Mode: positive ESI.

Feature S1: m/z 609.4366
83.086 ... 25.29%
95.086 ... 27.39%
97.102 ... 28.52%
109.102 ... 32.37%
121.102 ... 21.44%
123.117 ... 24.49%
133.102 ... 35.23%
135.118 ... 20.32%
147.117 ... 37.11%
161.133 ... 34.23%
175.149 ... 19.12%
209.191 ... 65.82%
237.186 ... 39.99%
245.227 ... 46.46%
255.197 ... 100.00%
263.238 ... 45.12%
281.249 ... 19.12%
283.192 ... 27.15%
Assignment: Ranked ion formulas (unconfirmed): C35H61O8+ (score 0.84, explains 96%). Top candidate: [M+H]+ of C35H60O8. If C35H61O8+: assigned ions: 283.192 C16H27O4+, 281.249 C18H33O2+, 263.238 C18H31O+, 255.197 C15H27O3+, 245.227 C18H29+, 237.186 C15H25O2+, 209.191 C14H25O+, 175.149 C13H19+, 161.133 C12H17+, 147.117 C11H15+, 135.118 C10H15+, 133.102 C10H13+, 123.117 C9H15+, 121.102 C9H13+, 109.102 C8H13+, 97.102 C7H13+, 95.086 C7H11+, 83.086 C6H11+. Retention time: 373 s.

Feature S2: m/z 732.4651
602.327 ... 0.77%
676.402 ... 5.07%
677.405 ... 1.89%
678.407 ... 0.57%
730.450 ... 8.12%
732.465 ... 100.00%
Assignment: Losses from the precursor: C4H8 to 676.402. Ranked ion formulas (unconfirmed): C48H62NO5+ (score 0.20, explains 83%). Retention time: 397 s.

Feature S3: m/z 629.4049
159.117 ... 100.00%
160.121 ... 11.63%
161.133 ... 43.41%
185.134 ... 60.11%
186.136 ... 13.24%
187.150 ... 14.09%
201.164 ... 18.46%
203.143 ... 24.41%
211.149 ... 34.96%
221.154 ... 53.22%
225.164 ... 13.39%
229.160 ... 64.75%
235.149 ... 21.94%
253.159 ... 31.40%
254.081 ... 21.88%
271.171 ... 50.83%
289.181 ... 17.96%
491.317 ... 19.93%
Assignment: By mass alone: 161.133 C12H17+, 159.117 C12H15+. Retention time: 335 s.

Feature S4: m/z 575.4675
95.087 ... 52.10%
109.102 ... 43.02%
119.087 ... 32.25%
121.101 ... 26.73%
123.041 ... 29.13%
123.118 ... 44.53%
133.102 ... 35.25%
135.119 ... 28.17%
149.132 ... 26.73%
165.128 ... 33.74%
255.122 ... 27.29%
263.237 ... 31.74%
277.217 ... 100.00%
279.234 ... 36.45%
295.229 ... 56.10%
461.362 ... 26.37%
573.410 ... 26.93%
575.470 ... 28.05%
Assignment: Ion formula probably C36H63O5+. Retention time: 395 s.

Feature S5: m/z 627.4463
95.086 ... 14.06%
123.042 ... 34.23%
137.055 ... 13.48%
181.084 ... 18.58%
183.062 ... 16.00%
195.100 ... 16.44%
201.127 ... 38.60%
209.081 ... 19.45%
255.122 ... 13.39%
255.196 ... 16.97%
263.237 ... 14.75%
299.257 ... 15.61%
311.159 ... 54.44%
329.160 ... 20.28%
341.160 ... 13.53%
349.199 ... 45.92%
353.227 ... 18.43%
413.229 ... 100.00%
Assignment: By mass alone: 95.086 C7H11+. Retention time: 355 s.

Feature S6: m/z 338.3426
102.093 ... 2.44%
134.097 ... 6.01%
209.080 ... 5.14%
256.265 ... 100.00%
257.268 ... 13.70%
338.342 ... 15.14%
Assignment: Likely formula C22H43NO ([M+H]+, ion C22H44NO+). Class: Fatty Acyls. Confidence 0.81. Retention time: 403 s.
Candidates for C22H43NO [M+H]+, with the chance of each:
N-cyclohexylhexadecanamide, CCCCCCCCCCCCCCCC(=O)NC1CCCCC1 0.41
other 0.59
Peak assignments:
256.265 C16H34NO+ loss of C6H10
338.342 C22H44NO+ (precursor)

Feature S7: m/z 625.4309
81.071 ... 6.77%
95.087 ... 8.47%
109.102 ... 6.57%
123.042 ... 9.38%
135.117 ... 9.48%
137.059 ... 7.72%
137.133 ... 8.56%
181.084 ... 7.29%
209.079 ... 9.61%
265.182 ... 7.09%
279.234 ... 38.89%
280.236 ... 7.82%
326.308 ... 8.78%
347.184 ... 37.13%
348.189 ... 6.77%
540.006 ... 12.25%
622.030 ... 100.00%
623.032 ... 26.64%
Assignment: By mass alone: 137.133 C10H17+, 135.117 C10H15+, 109.102 C8H13+. Retention time: 347 s.

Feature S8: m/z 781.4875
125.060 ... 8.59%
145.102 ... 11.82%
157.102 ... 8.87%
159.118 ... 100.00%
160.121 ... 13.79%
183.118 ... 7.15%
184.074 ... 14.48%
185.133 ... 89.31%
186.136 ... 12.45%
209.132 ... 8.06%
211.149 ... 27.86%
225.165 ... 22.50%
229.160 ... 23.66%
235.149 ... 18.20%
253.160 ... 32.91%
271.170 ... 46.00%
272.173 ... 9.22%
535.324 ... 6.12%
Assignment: Likely formula C41H65NO12 ([M+NH4]+, ion C41H69N2O12+). Confidence 0.70. Retention time: 384 s.
Peak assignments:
125.060 C7H9O2+
145.102 C11H13+
157.102 C12H13+
159.118 C12H15+
183.118 C14H15+
184.074 C9H12O4+•
185.133 C14H17+
211.149 C16H19+
225.165 C17H21+
229.160 C16H21O+
235.149 C18H19+
253.160 C18H21O+
271.170 C18H23O2+
535.324 C25H47N2O10+

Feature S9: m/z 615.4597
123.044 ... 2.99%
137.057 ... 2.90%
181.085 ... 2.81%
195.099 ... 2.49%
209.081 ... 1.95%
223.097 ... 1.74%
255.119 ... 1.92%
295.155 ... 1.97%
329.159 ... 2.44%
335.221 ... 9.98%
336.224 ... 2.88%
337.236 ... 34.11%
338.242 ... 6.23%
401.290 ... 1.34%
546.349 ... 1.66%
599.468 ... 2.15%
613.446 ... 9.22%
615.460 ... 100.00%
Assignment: Ion formula probably C36H64NaO6+. A better scan would help confirm this. Confidence 0.67. Retention time: 391 s.
Peak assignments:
137.057 C6H10NaO2+
181.085 C8H14NaO3+
195.099 C9H16NaO3+
209.081 C11H13O4+
223.097 C12H15O4+
295.155 C16H23O5+
335.221 C18H32NaO4+
337.236 C18H34NaO4+
615.460 C36H64NaO6+ (precursor)

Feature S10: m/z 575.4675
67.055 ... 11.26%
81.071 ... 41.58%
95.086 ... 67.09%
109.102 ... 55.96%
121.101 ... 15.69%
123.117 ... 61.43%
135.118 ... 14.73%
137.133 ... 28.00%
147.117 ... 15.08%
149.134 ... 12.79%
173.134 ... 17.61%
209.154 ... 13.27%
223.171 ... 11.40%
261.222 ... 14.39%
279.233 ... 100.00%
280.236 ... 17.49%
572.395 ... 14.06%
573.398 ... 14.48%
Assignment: Ion formula probably C36H63O5+. Confidence 0.52. Retention time: 406 s.
Peak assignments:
81.071 C6H9+
95.086 C7H11+
109.102 C8H13+
121.101 C9H13+
123.117 C9H15+
135.118 C10H15+
137.133 C10H17+
147.117 C11H15+
149.134 C11H17+
173.134 C13H17+
209.154 C13H21O2+
223.171 C14H23O2+
261.222 C18H29O+
279.233 C18H31O2+

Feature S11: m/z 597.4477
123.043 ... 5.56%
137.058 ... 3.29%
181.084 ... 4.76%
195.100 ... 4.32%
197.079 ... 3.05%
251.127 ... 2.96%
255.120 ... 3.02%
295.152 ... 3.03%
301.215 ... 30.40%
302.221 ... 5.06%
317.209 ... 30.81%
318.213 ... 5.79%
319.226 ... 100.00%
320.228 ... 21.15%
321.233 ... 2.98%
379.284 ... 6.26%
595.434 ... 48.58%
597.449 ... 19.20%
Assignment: Ion formula probably C36H62NaO5+. Confidence 0.59. Retention time: 414 s.
Peak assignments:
181.084 C8H14NaO3+
195.100 C9H16NaO3+
301.215 C18H30NaO2+
317.209 C18H30NaO3+
319.226 C18H32NaO3+
597.449 C36H62NaO5+ (precursor)

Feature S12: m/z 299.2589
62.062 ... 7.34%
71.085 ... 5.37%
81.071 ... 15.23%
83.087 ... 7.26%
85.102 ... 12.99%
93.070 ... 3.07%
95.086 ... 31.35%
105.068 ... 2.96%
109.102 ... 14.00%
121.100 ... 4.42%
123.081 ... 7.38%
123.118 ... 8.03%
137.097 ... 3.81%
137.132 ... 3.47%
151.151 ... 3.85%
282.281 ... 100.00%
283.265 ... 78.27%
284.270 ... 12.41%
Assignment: Ion formula probably C18H35O3+. A better scan would help confirm this. Retention time: 340 s.

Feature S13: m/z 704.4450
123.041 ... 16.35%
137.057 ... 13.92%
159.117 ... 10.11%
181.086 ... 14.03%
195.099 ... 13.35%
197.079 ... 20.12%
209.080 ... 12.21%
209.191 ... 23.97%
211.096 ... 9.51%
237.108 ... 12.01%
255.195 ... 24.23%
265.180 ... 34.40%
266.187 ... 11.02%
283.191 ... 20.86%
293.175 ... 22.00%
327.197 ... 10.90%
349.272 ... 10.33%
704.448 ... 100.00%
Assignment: Ion formula probably C36H63N3NaO9+. A better scan would help confirm this. Confidence 0.70. Retention time: 361 s.
Candidates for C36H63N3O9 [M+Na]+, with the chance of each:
Enniatin A, CCC(C)C1C(=O)OC(C(C)C)C(=O)N(C)C(C(C)CC)C(=O)OC(C(C)C)C(=O)N(C)C(C(C)CC)C(=O)OC(C(C)C)C(=O)N1C 0.14
CCC(C)C1OC(=O)C(C(C)C)N(C)C(=O)C(C(C)CC)OC(=O)C(C(C)C)N(C)C(=O)C(C(C)CC)OC(=O)C(C(C)C)N(C)C1=O 0.07
Enniatin C, CC(C)CC1C(=O)OC(C(C)C)C(=O)N(C)C(CC(C)C)C(=O)OC(C(C)C)C(=O)N(C)C(CC(C)C)C(=O)OC(C(C)C)C(=O)N1C 0.05
other 0.74
Peak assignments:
137.057 C6H10NaO2+
159.117 C12H15+
181.086 C10H13O3+
195.099 C6H15N2O5+
197.079 C8H14NaO4+
209.191 C14H25O+
211.096 C9H16NaO4+
237.108 C8H17N2O6+
265.180 C16H25O3+
266.187 C14H24N3O2+
283.191 C16H27O4+
293.175 C17H25O4+
327.197 C21H27O3+
704.448 C36H63N3NaO9+ (precursor)

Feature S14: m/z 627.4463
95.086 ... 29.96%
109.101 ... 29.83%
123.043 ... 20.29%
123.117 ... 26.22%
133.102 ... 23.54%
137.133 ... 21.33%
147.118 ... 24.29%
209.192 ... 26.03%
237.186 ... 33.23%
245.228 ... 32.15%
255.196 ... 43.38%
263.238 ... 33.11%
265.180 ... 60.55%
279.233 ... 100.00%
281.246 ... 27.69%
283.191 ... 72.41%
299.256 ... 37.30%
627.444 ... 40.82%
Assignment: By mass alone: 147.118 C11H15+, 137.133 C10H17+, 133.102 C10H13+, 123.117 C9H15+, 109.101 C8H13+, 95.086 C7H11+. Retention time: 358 s.

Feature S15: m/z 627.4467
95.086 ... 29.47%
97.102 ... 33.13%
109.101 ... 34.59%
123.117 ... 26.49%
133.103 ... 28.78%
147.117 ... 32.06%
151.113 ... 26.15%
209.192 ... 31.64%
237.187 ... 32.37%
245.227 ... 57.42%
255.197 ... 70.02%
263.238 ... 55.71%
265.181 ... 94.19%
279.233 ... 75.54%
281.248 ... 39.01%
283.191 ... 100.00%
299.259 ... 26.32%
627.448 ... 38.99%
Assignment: By mass alone: 147.117 C11H15+, 123.117 C9H15+, 109.101 C8H13+, 97.102 C7H13+, 95.086 C7H11+. Retention time: 359 s.

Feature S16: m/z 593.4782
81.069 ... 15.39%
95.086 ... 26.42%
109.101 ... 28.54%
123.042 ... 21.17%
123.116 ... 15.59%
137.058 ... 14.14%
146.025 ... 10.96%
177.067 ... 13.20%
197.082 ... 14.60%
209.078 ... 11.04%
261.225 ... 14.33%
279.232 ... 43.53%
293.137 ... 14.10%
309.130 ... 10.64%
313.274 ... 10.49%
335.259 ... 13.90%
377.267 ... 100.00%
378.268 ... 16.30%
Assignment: Ion formula C36H65O6+; adduct and structure open. A better scan would help confirm this. Retention time: 393 s.

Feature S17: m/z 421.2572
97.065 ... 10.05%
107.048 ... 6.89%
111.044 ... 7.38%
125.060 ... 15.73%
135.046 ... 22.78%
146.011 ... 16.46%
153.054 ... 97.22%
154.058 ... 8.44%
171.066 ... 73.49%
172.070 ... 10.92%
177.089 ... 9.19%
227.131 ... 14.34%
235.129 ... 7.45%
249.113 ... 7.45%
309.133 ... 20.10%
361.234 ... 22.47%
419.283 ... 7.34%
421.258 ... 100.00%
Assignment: Ion formula probably C22H38NaO6+. Confidence 0.66. Retention time: 367 s.
Peak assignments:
97.065 C6H9O+
107.048 C5H8NaO+
111.044 C6H7O2+
125.060 C7H9O2+
153.054 C8H9O3+
171.066 C8H11O4+
177.089 C9H14NaO2+
309.133 C14H22NaO6+
421.258 C22H38NaO6+ (precursor)

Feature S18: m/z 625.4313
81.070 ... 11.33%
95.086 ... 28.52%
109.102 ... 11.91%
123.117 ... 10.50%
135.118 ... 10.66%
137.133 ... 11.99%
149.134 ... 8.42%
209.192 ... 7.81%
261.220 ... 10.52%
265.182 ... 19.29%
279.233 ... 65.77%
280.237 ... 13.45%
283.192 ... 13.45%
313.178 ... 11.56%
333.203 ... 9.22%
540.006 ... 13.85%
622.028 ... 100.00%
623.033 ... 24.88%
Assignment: By mass alone: 137.133 C10H17+, 135.118 C10H15+, 123.117 C9H15+, 109.102 C8H13+, 95.086 C7H11+, 81.070 C6H9+. Retention time: 345 s.

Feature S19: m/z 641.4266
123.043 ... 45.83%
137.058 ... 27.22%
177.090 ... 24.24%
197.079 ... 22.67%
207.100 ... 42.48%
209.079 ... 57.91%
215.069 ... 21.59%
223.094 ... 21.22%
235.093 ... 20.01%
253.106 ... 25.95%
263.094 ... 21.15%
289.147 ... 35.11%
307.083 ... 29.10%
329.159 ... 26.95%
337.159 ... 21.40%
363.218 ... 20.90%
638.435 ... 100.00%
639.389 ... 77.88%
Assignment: Ion formula probably C35H61O10+. This ion alone may not settle the call. Retention time: 409 s.

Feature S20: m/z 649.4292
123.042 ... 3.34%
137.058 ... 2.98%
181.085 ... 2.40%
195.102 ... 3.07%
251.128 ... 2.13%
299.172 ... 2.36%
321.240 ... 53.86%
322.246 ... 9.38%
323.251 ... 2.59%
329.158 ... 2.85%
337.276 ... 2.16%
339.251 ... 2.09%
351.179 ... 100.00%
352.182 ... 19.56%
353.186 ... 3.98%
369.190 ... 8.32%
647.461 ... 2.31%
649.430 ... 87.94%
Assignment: Unassigned. Retention time: 373 s.

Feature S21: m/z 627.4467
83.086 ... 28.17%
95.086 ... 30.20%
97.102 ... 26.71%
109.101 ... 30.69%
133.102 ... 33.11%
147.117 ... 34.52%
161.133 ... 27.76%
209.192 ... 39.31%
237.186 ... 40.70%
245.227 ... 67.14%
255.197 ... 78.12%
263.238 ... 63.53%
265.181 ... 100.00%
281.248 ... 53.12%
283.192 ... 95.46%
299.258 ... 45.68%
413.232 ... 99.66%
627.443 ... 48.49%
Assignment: By mass alone: 161.133 C12H17+, 147.117 C11H15+, 133.102 C10H13+, 109.101 C8H13+, 95.086 C7H11+, 83.086 C6H11+. Ranked ion formulas (unconfirmed): C35H63O9+ (score 0.27, explains 89%). Retention time: 352 s.

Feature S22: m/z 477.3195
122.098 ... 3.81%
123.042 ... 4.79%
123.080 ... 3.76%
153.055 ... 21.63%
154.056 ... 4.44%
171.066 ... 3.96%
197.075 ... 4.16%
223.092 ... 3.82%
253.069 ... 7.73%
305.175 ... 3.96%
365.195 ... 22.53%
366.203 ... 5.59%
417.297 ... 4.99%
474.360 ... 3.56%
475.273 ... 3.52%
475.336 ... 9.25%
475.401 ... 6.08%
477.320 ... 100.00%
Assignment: Likely formula C26H46O6 ([M+Na]+, ion C26H46NaO6+). A better scan would help confirm this. Confidence 0.84. Retention time: 401 s.
Peak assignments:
123.080 C8H11O+
153.055 C8H9O3+
171.066 C8H11O4+
253.069 C10H14NaO6+
365.195 C18H30NaO6+
417.297 C24H42NaO4+ loss of C2H4O2
477.320 C26H46NaO6+ (precursor)

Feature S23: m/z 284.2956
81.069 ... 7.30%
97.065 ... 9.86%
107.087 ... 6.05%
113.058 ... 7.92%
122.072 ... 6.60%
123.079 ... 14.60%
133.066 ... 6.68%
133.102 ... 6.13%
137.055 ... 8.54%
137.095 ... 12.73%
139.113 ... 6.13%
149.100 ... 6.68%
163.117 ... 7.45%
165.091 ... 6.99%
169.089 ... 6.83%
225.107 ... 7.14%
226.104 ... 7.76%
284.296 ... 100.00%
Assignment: Ion formula probably C18H38NO+. Retention time: 388 s.

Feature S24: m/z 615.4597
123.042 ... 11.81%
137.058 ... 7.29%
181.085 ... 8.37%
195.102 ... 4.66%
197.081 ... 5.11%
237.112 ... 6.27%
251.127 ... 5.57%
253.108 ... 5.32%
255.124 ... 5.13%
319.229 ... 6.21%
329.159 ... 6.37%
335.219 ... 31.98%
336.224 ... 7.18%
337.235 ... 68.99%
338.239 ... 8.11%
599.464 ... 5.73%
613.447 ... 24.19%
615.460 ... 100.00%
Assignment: Ion formula probably C36H64NaO6+. A better scan would help confirm this. Confidence 0.72. Retention time: 393 s.
Peak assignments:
137.058 C6H10NaO2+
195.102 C11H15O3+
197.081 C10H13O4+
237.112 C13H17O4+
251.127 C12H20NaO4+
253.108 C13H17O5+
255.124 C13H19O5+
319.229 C20H31O3+
337.235 C18H34NaO4+
615.460 C36H64NaO6+ (precursor)

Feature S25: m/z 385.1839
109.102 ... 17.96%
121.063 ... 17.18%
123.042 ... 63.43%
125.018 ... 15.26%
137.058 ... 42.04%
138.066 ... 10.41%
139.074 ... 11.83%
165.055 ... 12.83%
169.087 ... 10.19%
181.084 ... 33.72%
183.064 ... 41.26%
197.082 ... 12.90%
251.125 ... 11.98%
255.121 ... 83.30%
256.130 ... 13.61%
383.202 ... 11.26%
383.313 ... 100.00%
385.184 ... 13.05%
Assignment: Ion formula probably C17H30NaO8+. Confidence 0.60. Retention time: 382 s.
Peak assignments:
109.102 C8H13+
121.063 C6H10NaO+
137.058 C6H10NaO2+
139.074 C6H12NaO2+
165.055 C9H9O3+
169.087 C9H13O3+
181.084 C8H14NaO3+
183.064 C7H12NaO4+
197.082 C10H13O4+
255.121 C11H20NaO5+
385.184 C17H30NaO8+ (precursor)

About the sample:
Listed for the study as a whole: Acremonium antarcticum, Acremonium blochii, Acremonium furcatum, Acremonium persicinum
MS platform: impact HD
Preparation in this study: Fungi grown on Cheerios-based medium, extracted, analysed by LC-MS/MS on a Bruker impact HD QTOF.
Medium: Cheerios-based medium
Method: LC-MS/MS, Bruker impact HD
Data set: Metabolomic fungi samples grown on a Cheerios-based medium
Keywords: Metabolomic, fungi, Microbes, Cheerios
MassIVE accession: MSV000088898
